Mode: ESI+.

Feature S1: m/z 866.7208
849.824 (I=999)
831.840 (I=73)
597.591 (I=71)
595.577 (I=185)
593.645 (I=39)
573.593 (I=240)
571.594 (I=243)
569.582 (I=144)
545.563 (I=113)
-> Tentative composition C55H96NO6+. Much of the strong signal is not assigned to this ion. It comes off at 1562 s.

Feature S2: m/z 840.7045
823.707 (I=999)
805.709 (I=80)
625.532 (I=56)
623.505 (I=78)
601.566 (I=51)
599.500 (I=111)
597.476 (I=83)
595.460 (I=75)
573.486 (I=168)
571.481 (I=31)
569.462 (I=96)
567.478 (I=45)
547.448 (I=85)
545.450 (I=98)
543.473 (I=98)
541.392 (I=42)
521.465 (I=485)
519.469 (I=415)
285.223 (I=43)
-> The ion is C53H94NO6+. It comes off at 1566 s.

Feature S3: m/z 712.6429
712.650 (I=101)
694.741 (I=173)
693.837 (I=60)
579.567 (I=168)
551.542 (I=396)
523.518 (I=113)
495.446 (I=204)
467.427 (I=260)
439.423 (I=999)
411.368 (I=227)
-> Tentative composition C43H86NO6+. It comes off at 1566 s.

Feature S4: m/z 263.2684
132.138 (I=999) C7H18NO+ (C7H17NO lost)
-> Tentative composition C14H35N2O2+. It comes off at 1567 s.

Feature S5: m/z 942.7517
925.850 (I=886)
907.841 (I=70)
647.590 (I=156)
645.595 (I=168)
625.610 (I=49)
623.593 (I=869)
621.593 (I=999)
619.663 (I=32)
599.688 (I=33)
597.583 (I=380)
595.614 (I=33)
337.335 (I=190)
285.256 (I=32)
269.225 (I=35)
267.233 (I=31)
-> Tentative composition C61H100NO6+. It comes off at 1570 s.

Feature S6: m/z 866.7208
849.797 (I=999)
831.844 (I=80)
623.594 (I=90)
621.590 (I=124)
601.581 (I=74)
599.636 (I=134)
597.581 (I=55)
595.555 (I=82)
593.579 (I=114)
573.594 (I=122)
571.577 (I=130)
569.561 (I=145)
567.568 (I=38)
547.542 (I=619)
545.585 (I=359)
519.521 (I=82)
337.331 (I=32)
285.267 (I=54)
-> Tentative composition C55H96NO6+. It comes off at 1573 s.

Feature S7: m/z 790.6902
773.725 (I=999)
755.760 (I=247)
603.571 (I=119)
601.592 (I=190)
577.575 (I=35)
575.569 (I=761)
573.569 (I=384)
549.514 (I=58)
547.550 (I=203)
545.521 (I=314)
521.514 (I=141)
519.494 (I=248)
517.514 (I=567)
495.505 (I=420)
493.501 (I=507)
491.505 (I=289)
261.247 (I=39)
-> The ion is C49H92NO6+. A better scan would help confirm this. It comes off at 1575 s.

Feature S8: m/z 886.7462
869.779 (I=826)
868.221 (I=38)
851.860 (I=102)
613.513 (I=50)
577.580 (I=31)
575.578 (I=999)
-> Tentative composition C55H100NO7+. A better scan would help confirm this. It comes off at 1581 s.

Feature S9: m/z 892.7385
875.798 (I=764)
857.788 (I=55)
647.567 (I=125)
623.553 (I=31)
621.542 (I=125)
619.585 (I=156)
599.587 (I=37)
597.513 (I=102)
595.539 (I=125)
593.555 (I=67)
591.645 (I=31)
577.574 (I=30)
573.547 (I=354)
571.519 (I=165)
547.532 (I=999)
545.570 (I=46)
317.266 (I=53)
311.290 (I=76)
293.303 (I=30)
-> Tentative composition C57H98NO6+. A better scan would help confirm this. It comes off at 1583 s.

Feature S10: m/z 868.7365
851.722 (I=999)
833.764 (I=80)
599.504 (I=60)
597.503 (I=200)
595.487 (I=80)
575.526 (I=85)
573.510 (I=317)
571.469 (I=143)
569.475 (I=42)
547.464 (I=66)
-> Tentative composition C55H98NO6+. It comes off at 1591 s.

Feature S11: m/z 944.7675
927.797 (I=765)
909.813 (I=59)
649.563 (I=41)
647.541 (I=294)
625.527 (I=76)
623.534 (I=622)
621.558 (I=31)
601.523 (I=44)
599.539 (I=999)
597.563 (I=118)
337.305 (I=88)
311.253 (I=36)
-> Tentative composition C61H102NO6+. It comes off at 1591 s.

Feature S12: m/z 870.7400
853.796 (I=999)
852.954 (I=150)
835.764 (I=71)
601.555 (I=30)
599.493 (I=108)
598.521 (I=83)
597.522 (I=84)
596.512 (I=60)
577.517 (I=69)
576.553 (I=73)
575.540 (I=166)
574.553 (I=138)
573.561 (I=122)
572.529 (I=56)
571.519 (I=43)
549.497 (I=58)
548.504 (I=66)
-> Tentative composition C55H98NO6+. What was isolated is the M+2 isotope of that ion. It comes off at 1592 s.

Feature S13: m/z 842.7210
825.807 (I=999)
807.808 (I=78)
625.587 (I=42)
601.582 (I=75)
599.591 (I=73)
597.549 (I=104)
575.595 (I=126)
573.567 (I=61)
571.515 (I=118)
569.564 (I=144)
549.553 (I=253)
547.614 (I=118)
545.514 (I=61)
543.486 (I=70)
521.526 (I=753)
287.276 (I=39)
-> Tentative composition C53H96NO6+. It comes off at 1594 s.

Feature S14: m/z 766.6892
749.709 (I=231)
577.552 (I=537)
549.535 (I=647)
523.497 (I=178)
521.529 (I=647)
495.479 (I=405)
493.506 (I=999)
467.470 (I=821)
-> Tentative composition C47H92NO6+. A better scan would help confirm this. It comes off at 1596 s.

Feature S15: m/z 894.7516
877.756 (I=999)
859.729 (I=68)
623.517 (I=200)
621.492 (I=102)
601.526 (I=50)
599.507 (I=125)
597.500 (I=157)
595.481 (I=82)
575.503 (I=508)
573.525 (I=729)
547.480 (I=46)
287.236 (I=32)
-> The ion is C57H100NO6+. A better scan would help confirm this. It comes off at 1604 s.

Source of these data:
Instrument: LTQ Velos ETD
Method: LC-MS/MS lipidomics positive mode
Run type: pooled QC
Data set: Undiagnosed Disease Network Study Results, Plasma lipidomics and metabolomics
